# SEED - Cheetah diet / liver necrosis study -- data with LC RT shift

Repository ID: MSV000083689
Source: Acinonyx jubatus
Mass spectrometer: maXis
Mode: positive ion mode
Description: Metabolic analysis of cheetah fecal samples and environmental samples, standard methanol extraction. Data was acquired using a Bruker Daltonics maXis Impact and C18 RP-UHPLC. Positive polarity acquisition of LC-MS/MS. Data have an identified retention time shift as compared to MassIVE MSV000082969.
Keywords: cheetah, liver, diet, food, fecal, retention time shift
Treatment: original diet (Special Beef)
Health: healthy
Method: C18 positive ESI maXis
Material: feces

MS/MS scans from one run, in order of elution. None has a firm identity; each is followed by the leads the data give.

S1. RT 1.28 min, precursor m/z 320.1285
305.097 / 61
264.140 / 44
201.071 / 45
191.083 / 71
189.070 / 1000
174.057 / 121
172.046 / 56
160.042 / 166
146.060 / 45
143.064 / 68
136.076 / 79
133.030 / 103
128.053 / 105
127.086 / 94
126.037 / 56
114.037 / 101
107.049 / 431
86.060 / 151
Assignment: Likely formula C12H21N3O5S ([M+H]+, ion C12H22N3O5S+). This scan alone may not settle the call.
Peaks:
- 86.060 = C4H8NO+
- 107.049 = C7H7O+
- 114.037 = C5H8NS+
- 126.037 = C6H8NS+
- 128.053 = C6H10NS+
- 136.076 = C8H10NO+
- 143.064 = C6H11N2S+
- 146.060 = C9H8NO+
- 160.042 = C6H10NO2S+
- 189.070 = C7H13N2O2S+
Structure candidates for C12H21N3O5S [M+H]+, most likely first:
- CSCCC(NC(=O)CNC(=O)C1CC(O)CN1)C(=O)O (in silico) (15%)
- other (85%)

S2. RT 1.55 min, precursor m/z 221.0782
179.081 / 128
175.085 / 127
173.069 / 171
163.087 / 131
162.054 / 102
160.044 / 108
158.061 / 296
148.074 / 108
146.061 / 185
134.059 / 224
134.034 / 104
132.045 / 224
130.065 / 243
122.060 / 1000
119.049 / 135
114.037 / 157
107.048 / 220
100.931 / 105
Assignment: Fragments with one fitting formula: 130.065 C9H8N+. No formula scored well. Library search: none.

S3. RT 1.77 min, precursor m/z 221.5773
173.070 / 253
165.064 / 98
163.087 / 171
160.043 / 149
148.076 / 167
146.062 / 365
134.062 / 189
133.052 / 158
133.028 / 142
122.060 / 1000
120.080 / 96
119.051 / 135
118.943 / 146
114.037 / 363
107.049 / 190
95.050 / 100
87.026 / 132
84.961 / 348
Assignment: No formula scored well. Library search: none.

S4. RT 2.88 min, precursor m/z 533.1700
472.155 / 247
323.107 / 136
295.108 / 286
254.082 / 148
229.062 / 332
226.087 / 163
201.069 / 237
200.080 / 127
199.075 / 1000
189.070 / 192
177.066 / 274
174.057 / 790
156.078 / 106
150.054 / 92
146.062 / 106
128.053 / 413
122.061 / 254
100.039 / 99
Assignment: Likely formula C24H28N4O8S ([M+H]+, ion C24H29N4O8S+). This scan alone may not settle the call.
Peaks:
- 100.039 = C4H6NO2+
- 128.053 = C6H10NS+
- 150.054 = C8H8NO2+
- 174.057 = C7H12NO2S+
- 177.066 = C9H9N2O2+
- 201.069 = C8H13N2O2S+
- 472.155 = C23H26N3O6S+ (CH3NO2 lost)
Structure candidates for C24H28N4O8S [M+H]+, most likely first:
- CC1(C)SC(C(NC(=O)C(N)c2ccc(O)cc2)C(=O)NC(C(=O)O)c2ccc(O)cc2)NC1C(=O)O (in silico) (15%)
- other (85%)

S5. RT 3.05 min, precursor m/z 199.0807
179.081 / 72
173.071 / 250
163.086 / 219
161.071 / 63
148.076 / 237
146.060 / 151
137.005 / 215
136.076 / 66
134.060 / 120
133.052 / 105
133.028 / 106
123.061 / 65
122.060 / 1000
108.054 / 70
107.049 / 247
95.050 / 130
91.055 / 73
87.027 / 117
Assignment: Fragments with one fitting formula: 107.049 C7H7O+, 95.050 C6H7O+. No formula scored well. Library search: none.

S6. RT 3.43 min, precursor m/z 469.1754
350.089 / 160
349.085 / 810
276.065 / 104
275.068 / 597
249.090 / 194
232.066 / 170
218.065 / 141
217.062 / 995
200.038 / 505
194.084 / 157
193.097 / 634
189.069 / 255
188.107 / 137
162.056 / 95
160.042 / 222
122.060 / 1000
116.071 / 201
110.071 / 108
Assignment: Fragments with one fitting formula: 122.060 C7H8NO+, 116.071 C5H10NO2+, 110.071 C5H8N3+. No formula scored well. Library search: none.

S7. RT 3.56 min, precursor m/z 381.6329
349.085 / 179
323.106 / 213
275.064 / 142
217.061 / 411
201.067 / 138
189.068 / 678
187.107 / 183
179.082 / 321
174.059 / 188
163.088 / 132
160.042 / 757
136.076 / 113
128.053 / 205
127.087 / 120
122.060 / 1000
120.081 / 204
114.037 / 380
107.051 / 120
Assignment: Fragments with one fitting formula: 136.076 C8H10NO+, 122.060 C7H8NO+, 120.081 C8H10N+. No formula scored well. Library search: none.

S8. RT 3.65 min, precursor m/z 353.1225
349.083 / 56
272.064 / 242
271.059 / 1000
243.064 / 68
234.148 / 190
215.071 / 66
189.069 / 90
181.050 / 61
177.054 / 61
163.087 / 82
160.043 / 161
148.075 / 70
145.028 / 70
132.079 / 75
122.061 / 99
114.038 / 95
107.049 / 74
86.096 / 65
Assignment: Ion formula probably C17H21O8+.
Peaks:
- 107.049 = C7H7O+
- 145.028 = C9H5O2+
- 177.054 = C10H9O3+
- 181.050 = C9H9O4+
- 215.071 = C13H11O3+
- 243.064 = C14H11O4+
- 271.059 = C15H11O5+ (C2H10O3 lost)

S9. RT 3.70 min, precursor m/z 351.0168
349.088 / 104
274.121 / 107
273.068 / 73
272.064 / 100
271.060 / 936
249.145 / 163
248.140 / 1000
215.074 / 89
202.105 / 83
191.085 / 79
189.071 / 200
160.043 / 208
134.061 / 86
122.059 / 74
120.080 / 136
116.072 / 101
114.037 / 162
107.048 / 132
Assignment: Losses from the precursor: SO3 to 271.060. No formula scored well. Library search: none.

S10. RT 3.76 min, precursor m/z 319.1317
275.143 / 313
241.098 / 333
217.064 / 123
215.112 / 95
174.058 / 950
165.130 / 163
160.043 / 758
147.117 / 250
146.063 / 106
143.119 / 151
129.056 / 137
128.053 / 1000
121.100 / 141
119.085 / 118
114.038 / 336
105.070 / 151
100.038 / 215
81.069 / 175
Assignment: Losses from the precursor: CO2 to 275.143. Fragments with one fitting formula: 147.117 C11H15+, 119.085 C9H11+, 105.070 C8H9+. Candidate ion formulas, none certain: C13H23N2O5S+, score 0.16. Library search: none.

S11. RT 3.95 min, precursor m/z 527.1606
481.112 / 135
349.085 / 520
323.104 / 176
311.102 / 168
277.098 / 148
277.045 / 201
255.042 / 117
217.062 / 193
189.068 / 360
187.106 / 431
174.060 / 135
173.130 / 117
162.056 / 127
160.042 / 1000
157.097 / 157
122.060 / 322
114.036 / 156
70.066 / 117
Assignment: Fragments with one fitting formula: 122.060 C7H8NO+, 70.066 C4H8N+. No formula scored well. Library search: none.

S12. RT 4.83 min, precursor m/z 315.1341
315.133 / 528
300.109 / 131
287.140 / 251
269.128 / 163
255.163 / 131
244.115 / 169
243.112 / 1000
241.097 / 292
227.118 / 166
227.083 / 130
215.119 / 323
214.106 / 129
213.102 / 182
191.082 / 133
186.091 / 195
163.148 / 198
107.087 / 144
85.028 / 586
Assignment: Likely formula C17H18N2O4 ([M+H]+, ion C17H19N2O4+).
Peaks:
- 85.028 = C4H5O2+
- 186.091 = C12H12NO+
- 191.082 = C10H11N2O2+
- 213.102 = C13H13N2O+
- 227.118 = C14H15N2O+ (C3H4O3 lost)
- 241.097 = C14H13N2O2+ (C3H6O2 lost)
- 243.112 = C14H15N2O2+ (C3H4O2 lost)
- 269.128 = C16H17N2O2+ (CH2O2 lost)
- 287.140 = C16H19N2O3+ (CO lost)
- 300.109 = C16H16N2O4+•
- 315.133 = C17H19N2O4+ precursor

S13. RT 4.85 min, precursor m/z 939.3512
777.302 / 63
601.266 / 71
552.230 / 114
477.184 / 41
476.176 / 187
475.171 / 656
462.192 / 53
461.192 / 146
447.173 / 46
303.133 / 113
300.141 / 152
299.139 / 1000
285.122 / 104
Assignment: Ion formula probably C45H55N4O18+.
Peaks:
- 285.122 = C13H19NO6+•
- 299.139 = C17H19N2O3+
- 303.133 = C16H19N2O4+
- 552.230 = C23H38NO14+

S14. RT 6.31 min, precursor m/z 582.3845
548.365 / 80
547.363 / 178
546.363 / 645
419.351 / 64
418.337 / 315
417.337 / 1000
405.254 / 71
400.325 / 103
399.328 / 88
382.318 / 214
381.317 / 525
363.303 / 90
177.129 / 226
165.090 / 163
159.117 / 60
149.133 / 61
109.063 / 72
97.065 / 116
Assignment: Losses from the precursor: 2 H2O to 546.363. Fragments with one fitting formula: 159.117 C12H15+, 149.133 C11H17+, 97.065 C6H9O+. No formula scored well. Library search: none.
